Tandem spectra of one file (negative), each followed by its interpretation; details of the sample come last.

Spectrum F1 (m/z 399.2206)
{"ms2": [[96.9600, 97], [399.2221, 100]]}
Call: C21H35O5S-; most likely C21H36O5S as [M-H]-. No structure assigned. Collision energy 27.5.
Structure candidates for C21H36O5S [M-H]-, most likely first: CC(O)C1CCC2C3CCC4CC(OS(=O)(=O)O)CCC4(C)C3CCC12C: 15% | CC12CCCCC1CCC1C2CCC2(C)C(CC(O)OS(=O)(=O)O)CCC12: 8% | CC(OS(=O)(=O)O)C1CCC2C3CCC4CC(O)CCC4(C)C3CCC12C: 8% | other: 69%

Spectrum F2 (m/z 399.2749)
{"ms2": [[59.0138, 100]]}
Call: C22H39O6-; most likely C22H40O6 as [M-H]-. No structure assigned. Collision energy 27.5.

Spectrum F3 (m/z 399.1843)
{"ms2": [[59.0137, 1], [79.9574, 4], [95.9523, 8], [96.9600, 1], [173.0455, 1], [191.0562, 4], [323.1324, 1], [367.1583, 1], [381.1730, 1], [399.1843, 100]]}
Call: Precursor loses CH4O to 367.1583. By mass alone: 59.0137 C2H3O2-. Formula candidates: C20H31O6S-, score 0.84. Collision energy 27.5.

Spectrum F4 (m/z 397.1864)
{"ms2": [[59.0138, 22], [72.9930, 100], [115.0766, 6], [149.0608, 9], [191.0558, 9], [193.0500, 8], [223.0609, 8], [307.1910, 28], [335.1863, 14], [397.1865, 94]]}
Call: Fragment formulas: 335.1863 C19H27O5-, 307.1910 C18H27O4-, 72.9930 C2HO3-, 59.0138 C2H3O2-. Ion formula probably C20H29O8-. Collision energy 27.5.

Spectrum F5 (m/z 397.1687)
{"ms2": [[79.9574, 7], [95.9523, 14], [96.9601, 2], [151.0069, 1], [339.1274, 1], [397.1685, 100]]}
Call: Formula candidates: C20H29O6S-, score 0.77. If right, neutral C20H30O6S, [M-H]-. Under C20H29O6S-: peaks explained: 339.1274 C17H23O5S-, 151.0069 C4H7O4S-, 96.9601 HO4S-. Collision energy 27.5.

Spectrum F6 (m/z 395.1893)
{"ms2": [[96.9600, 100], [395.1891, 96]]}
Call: [M-H]- of C21H32O5S; probably pregnenolone sulfate, CC(=O)C1CCC2C3CC=C4CC(OS(=O)(=O)O)CCC4(C)C3CCC12C or a near isomer. Class: Steroids and steroid derivatives. Collision energy 27.5.
Structure candidates for C21H32O5S [M-H]-, most likely first: pregnenolone sulfate, CC(=O)C1CCC2C3CC=C4CC(OS(=O)(=O)O)CCC4(C)C3CCC12C: 48% | CC(=O)C1CCC2C3CC=C4CCC(OS(=O)(=O)O)CC4(C)C3CCC12C: 7% | other: 45%

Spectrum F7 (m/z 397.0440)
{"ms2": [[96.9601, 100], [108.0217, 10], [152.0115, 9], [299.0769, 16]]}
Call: Formula candidates: C13H17O12S-, score 0.29. Collision energy 27.5.

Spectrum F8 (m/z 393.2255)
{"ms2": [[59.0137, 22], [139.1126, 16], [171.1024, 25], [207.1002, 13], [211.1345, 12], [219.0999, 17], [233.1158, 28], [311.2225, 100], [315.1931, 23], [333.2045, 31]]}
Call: Precursor loses C2H4O2 to 333.2045. By mass alone: 59.0137 C2H3O2-. Collision energy 27.5.

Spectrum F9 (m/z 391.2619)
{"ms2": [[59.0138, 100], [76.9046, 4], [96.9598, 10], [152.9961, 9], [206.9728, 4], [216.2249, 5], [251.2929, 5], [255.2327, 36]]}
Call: By mass alone: 59.0138 C2H3O2-. Formula candidates: C20H40O5P-, score 0.37. Collision energy 27.5.

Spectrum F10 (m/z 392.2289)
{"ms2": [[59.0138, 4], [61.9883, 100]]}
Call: Ion formula probably C18H34NO8-. Collision energy 27.5.

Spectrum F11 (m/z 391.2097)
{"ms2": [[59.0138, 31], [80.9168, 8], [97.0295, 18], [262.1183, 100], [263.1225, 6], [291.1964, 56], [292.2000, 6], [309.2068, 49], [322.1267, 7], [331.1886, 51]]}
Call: Precursor loses C2H4O2 to 331.1886. By mass alone: 97.0295 C5H5O2-, 59.0138 C2H3O2-. Collision energy 27.5.

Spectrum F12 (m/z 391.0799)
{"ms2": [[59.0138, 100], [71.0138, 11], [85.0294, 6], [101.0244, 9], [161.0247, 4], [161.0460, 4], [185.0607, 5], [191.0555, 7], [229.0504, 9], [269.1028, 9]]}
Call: Ion formula probably C16H20ClO9-. Collision energy 27.5.

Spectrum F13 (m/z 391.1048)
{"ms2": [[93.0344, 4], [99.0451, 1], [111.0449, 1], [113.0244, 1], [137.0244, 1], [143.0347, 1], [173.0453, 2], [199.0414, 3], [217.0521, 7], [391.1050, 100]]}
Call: By mass alone: 111.0449 C6H7O2-, 99.0451 C5H7O2-, 93.0344 C6H5O-. Possible markers: 93.0344 (phenolate). Collision energy 27.5.

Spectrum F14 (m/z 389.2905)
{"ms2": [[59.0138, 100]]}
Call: C21H41O6-; most likely C21H42O6 as [M-H]-. No structure assigned. Collision energy 27.5.

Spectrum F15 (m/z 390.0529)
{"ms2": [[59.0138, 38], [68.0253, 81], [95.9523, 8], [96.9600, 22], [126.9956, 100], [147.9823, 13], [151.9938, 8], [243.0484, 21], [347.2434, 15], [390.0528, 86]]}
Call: [M-H]- of C14H18ClN3O6S; best candidate, uncertain: CC(C)(CO)C(OS(=O)(=O)O)C(Oc1ccc(Cl)cc1)n1cncn1. Collision energy 27.5.
Structure candidates for C14H18ClN3O6S [M-H]-, most likely first: CC(C)(CO)C(OS(=O)(=O)O)C(Oc1ccc(Cl)cc1)n1cncn1: 65% | other: 35%

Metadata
Organism listed for the study: Coffea arabica
Mass spectrometer: Q Exactive
Dataset: Reference metabolome of Coffea arabica, several tissues, redundant spectra removed
